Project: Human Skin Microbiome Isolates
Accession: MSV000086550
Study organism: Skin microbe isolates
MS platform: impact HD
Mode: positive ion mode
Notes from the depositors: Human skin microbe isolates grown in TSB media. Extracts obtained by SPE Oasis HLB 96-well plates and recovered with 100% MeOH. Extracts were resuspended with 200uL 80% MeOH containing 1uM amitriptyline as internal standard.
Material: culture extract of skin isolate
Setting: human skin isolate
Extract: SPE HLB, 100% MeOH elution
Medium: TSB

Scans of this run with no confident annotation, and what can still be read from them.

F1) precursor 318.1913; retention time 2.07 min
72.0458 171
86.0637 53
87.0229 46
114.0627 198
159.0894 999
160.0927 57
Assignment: Ranked ion formulas (unconfirmed): C15H28NO6+ (score 0.17, explains 32%).

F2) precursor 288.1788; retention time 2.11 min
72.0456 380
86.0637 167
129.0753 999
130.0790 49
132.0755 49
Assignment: Probably not a sample metabolite as such: magnesium adduct ion, MgC13H28O5+. Confidence 0.64.

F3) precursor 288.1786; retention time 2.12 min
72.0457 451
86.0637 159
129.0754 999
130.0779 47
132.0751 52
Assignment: Probably not a sample metabolite as such: magnesium adduct ion, MgC13H28O5+. Confidence 0.64.

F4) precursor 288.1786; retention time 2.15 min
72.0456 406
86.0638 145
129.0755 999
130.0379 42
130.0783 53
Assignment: Probably not a sample metabolite as such: magnesium adduct ion, MgC13H28O5+. Confidence 0.64.

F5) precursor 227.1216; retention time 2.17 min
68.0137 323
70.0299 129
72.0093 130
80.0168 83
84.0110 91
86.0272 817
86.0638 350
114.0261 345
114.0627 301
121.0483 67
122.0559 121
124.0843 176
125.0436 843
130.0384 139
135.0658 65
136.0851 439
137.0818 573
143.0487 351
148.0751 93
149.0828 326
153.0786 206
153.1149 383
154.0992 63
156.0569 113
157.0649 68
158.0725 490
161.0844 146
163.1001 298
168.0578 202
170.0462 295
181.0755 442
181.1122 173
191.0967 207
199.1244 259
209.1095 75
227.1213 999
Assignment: Fragments with one fitting formula: 68.0137 C3H2NO+.

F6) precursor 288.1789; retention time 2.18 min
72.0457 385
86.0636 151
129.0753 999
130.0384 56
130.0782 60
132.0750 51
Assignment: Probably not a sample metabolite as such: magnesium adduct ion, MgC13H28O5+. Confidence 0.64.

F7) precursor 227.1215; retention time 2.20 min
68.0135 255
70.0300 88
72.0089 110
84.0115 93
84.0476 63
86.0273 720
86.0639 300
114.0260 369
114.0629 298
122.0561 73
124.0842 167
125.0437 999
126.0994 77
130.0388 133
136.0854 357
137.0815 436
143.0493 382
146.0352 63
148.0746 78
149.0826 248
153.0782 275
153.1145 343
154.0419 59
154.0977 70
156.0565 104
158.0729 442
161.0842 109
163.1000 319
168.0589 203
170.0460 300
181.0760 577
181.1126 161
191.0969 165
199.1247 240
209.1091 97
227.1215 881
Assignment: Fragments with one fitting formula: 68.0135 C3H2NO+.

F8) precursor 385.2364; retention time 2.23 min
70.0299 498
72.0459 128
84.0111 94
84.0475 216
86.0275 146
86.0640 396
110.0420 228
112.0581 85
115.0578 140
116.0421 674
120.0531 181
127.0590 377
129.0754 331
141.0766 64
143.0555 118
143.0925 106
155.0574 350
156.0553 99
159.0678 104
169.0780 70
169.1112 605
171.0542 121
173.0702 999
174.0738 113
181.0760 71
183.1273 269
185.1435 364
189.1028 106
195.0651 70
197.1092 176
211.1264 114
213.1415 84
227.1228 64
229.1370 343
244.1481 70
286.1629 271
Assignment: Fragments with one fitting formula: 156.0553 C9H6N3+, 143.0925 C5H11N4O+, 141.0766 C5H9N4O+.

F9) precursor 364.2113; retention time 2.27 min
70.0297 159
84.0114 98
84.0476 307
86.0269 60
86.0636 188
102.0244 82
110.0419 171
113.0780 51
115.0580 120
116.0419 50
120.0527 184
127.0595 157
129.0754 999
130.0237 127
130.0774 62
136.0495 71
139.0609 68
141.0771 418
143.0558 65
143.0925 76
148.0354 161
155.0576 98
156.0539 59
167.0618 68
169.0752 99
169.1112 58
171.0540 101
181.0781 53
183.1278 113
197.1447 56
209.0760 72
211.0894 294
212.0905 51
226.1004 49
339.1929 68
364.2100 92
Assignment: Fragments with one fitting formula: 143.0925 C5H11N4O+, 141.0771 C5H9N4O+.

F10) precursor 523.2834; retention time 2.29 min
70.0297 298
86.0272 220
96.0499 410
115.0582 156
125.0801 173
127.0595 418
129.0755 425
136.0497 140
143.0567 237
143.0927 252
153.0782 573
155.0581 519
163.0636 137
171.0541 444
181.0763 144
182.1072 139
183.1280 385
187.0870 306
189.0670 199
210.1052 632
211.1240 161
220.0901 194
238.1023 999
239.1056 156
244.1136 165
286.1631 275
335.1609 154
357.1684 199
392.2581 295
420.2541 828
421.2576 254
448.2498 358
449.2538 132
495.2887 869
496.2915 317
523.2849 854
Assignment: Mass differences fit CO to 495.2887, C2H5NO2 to 448.2498. Fragments with one fitting formula: 143.0927 C5H11N4O+.

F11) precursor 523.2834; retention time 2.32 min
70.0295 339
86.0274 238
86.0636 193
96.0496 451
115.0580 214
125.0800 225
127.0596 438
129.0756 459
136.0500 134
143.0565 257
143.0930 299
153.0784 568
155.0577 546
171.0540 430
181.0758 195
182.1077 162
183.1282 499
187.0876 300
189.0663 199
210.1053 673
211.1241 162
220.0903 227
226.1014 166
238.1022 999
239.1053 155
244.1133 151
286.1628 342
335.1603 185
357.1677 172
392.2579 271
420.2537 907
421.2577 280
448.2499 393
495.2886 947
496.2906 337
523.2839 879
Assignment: Mass differences fit CO to 495.2886, C2H5NO2 to 448.2499. Fragments with one fitting formula: 143.0930 C5H11N4O+, 136.0500 C6H6N3O+.

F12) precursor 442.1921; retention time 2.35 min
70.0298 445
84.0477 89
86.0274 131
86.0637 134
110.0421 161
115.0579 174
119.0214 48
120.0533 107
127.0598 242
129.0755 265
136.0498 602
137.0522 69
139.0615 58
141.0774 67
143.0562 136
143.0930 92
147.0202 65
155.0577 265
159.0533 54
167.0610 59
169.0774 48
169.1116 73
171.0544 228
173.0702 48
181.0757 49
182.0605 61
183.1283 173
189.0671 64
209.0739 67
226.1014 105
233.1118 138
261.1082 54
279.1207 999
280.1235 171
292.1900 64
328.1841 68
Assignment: Fragments with one fitting formula: 167.0610 C11H7N2+, 143.0930 C5H11N4O+, 141.0774 C5H9N4O+, 139.0615 C5H7N4O+.

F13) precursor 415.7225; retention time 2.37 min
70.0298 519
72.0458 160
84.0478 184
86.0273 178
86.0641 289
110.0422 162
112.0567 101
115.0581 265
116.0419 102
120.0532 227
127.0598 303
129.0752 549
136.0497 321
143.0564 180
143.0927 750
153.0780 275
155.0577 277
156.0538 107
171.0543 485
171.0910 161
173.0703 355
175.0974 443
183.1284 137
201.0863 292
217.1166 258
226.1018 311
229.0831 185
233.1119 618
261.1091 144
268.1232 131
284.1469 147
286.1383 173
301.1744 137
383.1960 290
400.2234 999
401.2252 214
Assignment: Fragments with one fitting formula: 143.0927 C5H11N4O+.

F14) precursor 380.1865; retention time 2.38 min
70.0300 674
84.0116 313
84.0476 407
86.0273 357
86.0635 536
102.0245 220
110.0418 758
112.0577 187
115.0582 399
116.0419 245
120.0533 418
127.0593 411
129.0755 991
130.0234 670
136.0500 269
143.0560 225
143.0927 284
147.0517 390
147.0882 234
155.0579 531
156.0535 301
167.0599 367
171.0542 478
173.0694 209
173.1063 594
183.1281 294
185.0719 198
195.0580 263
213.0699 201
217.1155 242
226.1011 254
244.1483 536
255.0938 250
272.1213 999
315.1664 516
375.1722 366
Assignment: Fragments with one fitting formula: 143.0927 C5H11N4O+.

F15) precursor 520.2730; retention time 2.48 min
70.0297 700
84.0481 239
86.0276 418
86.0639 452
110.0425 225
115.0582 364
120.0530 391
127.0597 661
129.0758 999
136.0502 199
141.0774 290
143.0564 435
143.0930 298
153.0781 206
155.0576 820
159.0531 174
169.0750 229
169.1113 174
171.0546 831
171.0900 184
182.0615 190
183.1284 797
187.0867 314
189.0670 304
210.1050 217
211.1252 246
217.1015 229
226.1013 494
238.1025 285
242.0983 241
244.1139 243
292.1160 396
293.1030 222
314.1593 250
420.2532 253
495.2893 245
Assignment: Fragments with one fitting formula: 143.0930 C5H11N4O+, 141.0774 C5H9N4O+.
